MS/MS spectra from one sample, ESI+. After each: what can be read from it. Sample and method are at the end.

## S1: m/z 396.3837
394.4052  4
355.3866  4
354.3766  12 C23H48NO+ loss of C2H2O
352.3910  3
341.3648  3
336.3658  6 C23H46N+ loss of C2H4O2
328.3569  20 C21H46NO+ loss of C4H4O
312.3515  5
311.3484  15
310.3468  100 C21H44N+ loss of C4H6O2
296.3285  5
282.3123  5
244.2667  5
101.0613  8
Interpretation: Ion formula probably C25H50NO2+. A better scan would help confirm this. Estimated probability 0.87. Elutes at 9.6 min.

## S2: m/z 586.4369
586.4382  7 C36H61NO3P+ (precursor)
532.3859  2
531.3773  11
530.3753  28 C32H53NO3P+ loss of C4H8
476.3162  4
475.3156  29
474.3125  100 C28H45NO3P+
419.2538  12
418.2493  43 C24H37NO3P+
363.1908  3
362.1874  18 C20H29NO3P+
324.2072  2
306.1239  4
282.1624  2
Interpretation: Likely formula C36H60NO3P ([M+H]+, ion C36H61NO3P+). Class: Benzene and substituted derivatives. Estimated probability 0.83. Elutes at 9.7 min.
Candidates for C36H60NO3P [M+H]+, with the chance of each: 11% CCCCN(CCCC)P(=O)(Oc1ccc(C(C)(C)C)cc1C(C)(C)C)Oc1ccc(C(C)(C)C)cc1C(C)(C)C (in silico); 3% CC(C)(C)c1cc(C(C)(C)C)c(OP(N)(=O)Oc2c(C(C)(C)C)cc(C(C)(C)C)cc2C(C)(C)C)c(C(C)(C)C)c1 (in silico); 86% not listed

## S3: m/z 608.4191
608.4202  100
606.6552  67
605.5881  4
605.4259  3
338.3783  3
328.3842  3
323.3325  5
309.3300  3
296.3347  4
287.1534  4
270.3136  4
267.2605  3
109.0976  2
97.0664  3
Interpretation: Ion formula probably C36H60NNaO3P+. This ion alone may not settle the call. Elutes at 9.7 min.

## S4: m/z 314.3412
314.3418  20 C20H44NO+ (precursor)
312.3273  4
283.3197  23
282.3148  100 C19H40N+ loss of CH4O
254.2857  3
245.2670  3
244.2586  4
226.2605  5
212.2341  5
170.1862  3
160.1709  3
156.1805  3
142.1593  4
100.1113  3
Interpretation: Ion formula probably C20H44NO+. A better scan would help confirm this. Estimated probability 0.80. Elutes at 9.7 min.

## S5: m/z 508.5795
508.5812  100 C35H74N+ (precursor)
506.5560  1
285.3362  1
284.3335  2 C19H42N+
282.2705  1
257.3087  1
256.3001  4 C17H38N+
256.2596  1
254.2509  1
Interpretation: Composition C35H74N+; not identified further. A better scan would help confirm this. Estimated probability 0.90. Elutes at 9.7 min.
Candidates, with the chance of each: 22% N-hexadecyl-N-methyloctadecan-1-amine, CCCCCCCCCCCCCCCCCCN(C)CCCCCCCCCCCCCCCC as [M+H]+; 3% heptadecyl-hexadecyl-dimethylazanium, CCCCCCCCCCCCCCCCC[N+](C)(C)CCCCCCCCCCCCCCCC as [M]+; 3% ethyl-dihexadecyl-methylazanium, CCCCCCCCCCCCCCCC[N+](C)(CC)CCCCCCCCCCCCCCCC as [M]+; 72% not listed

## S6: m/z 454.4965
452.5179  28
452.4145  1
356.3881  1
340.3947  2
338.3727  3
302.3326  3
301.3300  21
301.2679  1
300.3257  100 C19H42NO+
300.2822  1
283.3232  2
282.3136  8
245.1927  1
109.1074  1
Interpretation: Ion formula probably C30H64NO+. Estimated probability 0.81. Elutes at 9.8 min.

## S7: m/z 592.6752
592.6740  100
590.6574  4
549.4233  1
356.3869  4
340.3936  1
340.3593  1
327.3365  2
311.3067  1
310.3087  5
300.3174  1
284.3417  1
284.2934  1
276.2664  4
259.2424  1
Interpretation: Ion formula probably C41H86N+. A better scan would help confirm this. Elutes at 9.9 min.

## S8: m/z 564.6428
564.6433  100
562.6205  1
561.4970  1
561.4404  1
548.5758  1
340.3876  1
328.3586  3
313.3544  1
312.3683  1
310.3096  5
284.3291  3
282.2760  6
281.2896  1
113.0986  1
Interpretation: Ion formula probably C39H82N+. Elutes at 10.0 min.

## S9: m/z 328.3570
328.3606  16 C21H46NO+ (precursor)
326.3787  8
310.3051  2
284.3227  4
283.3218  17
282.3152  100 C19H40N+ loss of C2H6O
273.0812  2
226.2552  3
212.2394  5 C14H30N+
212.1013  2
197.0777  2
175.1869  3
174.1833  4
132.1387  3
Interpretation: Likely formula C21H45NO ([M+H]+, ion C21H46NO+). A better scan would help confirm this. Estimated probability 0.84. Elutes at 10.1 min.

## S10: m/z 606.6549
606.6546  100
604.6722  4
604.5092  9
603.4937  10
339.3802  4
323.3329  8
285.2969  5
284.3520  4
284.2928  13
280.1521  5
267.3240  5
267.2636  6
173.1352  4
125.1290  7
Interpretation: Reads as siloxane background ion. A better scan would help confirm this. Estimated probability 0.93. Elutes at 10.1 min.

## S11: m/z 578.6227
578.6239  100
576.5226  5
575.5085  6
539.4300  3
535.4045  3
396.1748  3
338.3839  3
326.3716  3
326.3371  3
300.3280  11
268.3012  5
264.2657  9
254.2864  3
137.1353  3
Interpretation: Ion formula probably C39H80NO+. Elutes at 10.1 min.

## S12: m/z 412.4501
412.4536  11 C27H58NO+ (precursor)
410.4705  12
410.4194  5
324.3578  3
312.3619  3
310.3434  5
301.3292  28
300.3256  99 C19H42NO+
285.3366  10
284.3294  40
283.3197  26
282.3165  100 C19H40N+
268.3039  6
184.2049  3
Interpretation: Ion formula probably C27H58NO+. A better scan would help confirm this. Estimated probability 0.71. Elutes at 10.1 min.

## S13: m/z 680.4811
664.4564  13
663.4517  27 C42H64O4P+ loss of NH3
609.4044  5
608.3975  19
607.3933  49 C38H56O4P+ loss of C4H11N
553.3389  7
552.3345  23
551.3301  80 C34H48O4P+
497.2722  5
496.2700  29
495.2654  100 C30H40O4P+
495.1842  2
440.2098  6
439.2014  23
Interpretation: Likely Tris(2,4-di-tert-butylphenyl)phosphate, CC(C)(C)c1ccc(OP(=O)(Oc2ccc(C(C)(C)C)cc2C(C)(C)C)Oc2ccc(C(C)(C)C)cc2C(C)(C)C)c(C(C)(C)C)c1 (C42H63O4P, [M+NH4]+). Class: Organic phosphoric acids and derivatives. Estimated probability 0.80. Elutes at 10.2 min.
Candidates for C42H63O4P [M+NH4]+, with the chance of each: 80% Tris(2,4-di-tert-butylphenyl)phosphate, CC(C)(C)c1ccc(OP(=O)(Oc2ccc(C(C)(C)C)cc2C(C)(C)C)Oc2ccc(C(C)(C)C)cc2C(C)(C)C)c(C(C)(C)C)c1; 20% not listed

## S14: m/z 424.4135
424.4184  7 C27H54NO2+ (precursor)
383.4067  6
382.4037  17 C25H52NO+ loss of C2H2O
380.3887  3
368.3846  4
365.3932  2
364.3907  5
340.3861  2
339.3813  28
338.3771  100 C23H48N+ loss of C4H6O2
336.3585  5
284.3292  3
282.3218  3
101.0517  2
Interpretation: Ion formula probably C27H54NO2+. A better scan would help confirm this. Estimated probability 0.70. Elutes at 10.3 min.

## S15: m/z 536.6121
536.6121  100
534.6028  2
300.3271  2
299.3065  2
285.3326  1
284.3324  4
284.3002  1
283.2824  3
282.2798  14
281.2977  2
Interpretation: Ion formula probably C37H78N+. Elutes at 10.4 min.

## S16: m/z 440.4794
440.4785  18
354.3784  12
353.3974  28
352.3936  22 C24H50N+ loss of C5H12O
352.3548  9
341.3584  9
340.3820  16
338.3801  12 C23H48N+
323.3380  10
283.3140  10
282.3167  100 C19H40N+
272.2975  9 C17H38NO+
114.1443  10
97.0700  9
Interpretation: Composition C29H62NO+; not identified further. A better scan would help confirm this. Estimated probability 0.95. Elutes at 10.5 min.

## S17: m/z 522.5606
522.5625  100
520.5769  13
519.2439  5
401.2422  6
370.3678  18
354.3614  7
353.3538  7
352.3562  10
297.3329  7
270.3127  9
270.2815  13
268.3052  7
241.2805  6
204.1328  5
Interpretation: Ion formula probably C35H72NO+. A better scan would help confirm this. Elutes at 10.7 min.

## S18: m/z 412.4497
410.4342  24
394.4477  3
392.4219  6
358.3925  3
357.3887  21
356.3886  100 C23H50NO+ loss of C4H8
338.3784  20 C23H48N+ loss of C4H10O
310.3420  3
300.3251  8 C19H42NO+
284.3272  9
283.3173  3
282.3157  5 C19H40N+
268.3001  3
98.1004  3
Interpretation: Ion formula probably C27H58NO+. A better scan would help confirm this. Estimated probability 0.78. Elutes at 10.7 min.

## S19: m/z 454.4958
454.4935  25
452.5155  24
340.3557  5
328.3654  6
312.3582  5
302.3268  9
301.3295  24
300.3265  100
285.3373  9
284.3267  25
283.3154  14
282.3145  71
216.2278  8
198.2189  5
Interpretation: Ion formula probably C30H64NO+. A better scan would help confirm this. Elutes at 10.8 min.

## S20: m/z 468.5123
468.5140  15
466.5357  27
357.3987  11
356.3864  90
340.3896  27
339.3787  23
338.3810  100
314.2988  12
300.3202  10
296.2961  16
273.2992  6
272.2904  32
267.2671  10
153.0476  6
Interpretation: Composition C31H66NO+; not identified further. A better scan would help confirm this. Elutes at 10.9 min.

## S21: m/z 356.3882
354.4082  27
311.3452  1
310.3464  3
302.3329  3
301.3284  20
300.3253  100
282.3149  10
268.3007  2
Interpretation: Ranked ion formulas (unconfirmed): C23H50NO+ (score 0.67, explains 57%). Top candidate: [M+H]+ of C23H49NO. Assuming C23H50NO+: assigned ions: 300.3253 C19H42NO+, 282.3149 C19H40N+. Precursor loses C4H8 to 300.3253. Elutes at 11.0 min.

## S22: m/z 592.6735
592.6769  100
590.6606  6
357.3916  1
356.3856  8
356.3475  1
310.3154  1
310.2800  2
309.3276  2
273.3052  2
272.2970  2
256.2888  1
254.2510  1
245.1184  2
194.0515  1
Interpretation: Ion formula probably C41H86N+. A better scan would help confirm this. Elutes at 11.0 min.

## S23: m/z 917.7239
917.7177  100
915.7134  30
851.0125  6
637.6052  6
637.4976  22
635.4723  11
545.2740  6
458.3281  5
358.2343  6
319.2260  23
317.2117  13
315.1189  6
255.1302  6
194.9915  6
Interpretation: Ion formula probably C57H98NaO7+. A better scan would help confirm this. Elutes at 11.0 min.

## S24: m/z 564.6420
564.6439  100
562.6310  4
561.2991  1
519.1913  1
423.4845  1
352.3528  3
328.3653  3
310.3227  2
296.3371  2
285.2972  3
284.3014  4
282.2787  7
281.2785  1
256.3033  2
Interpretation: Ion formula probably C39H82N+. A better scan would help confirm this. Elutes at 11.1 min.

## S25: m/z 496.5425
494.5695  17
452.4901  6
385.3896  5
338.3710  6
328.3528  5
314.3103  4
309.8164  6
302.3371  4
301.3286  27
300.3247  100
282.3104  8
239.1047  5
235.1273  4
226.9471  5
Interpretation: Composition C33H70NO+; not identified further. A better scan would help confirm this. Elutes at 11.2 min.

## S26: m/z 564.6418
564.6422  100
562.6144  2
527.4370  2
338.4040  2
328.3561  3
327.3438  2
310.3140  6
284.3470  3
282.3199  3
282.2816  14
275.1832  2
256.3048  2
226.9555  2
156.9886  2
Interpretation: Ion formula probably C39H82N+. A better scan would help confirm this. Elutes at 11.6 min.

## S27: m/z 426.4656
426.4654  28 C28H60NO+ (precursor)
424.4886  19
382.4354  7
357.3879  7
356.3896  64 C23H50NO+ loss of C5H10
340.3843  6
339.3864  28
338.3774  100 C23H48N+ loss of C5H12O
301.3323  25
300.3251  38 C19H42NO+
282.3134  6
226.2548  7 C15H32N+
212.2431  6
156.1761  5 C10H22N+
Interpretation: Ion formula probably C28H60NO+. A better scan would help confirm this. Estimated probability 0.80. Elutes at 11.7 min.

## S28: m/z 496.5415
494.5641  20
324.3266  6
312.3372  4
301.3243  17
300.3256  100 C19H42NO+
297.3345  4
282.3181  8 C19H40N+
253.0451  4
217.0484  4
204.9864  3
148.0392  5
132.1411  3
116.1061  4
112.1163  4
Interpretation: Composition C33H70NO+; not identified further. A better scan would help confirm this. Estimated probability 0.91. Elutes at 11.9 min.

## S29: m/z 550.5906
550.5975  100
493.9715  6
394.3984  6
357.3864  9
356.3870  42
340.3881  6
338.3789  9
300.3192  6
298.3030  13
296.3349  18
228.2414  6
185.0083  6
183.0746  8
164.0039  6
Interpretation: Ion formula probably C37H76NO+. A better scan would help confirm this. Elutes at 11.9 min.

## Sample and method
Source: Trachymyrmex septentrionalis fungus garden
MS platform: maXis
Study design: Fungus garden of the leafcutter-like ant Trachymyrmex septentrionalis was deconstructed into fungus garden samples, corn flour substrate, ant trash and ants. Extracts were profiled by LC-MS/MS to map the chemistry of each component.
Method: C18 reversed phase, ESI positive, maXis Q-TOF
Extract: dichloromethane:methanol 2:1
Material: fungus garden
Data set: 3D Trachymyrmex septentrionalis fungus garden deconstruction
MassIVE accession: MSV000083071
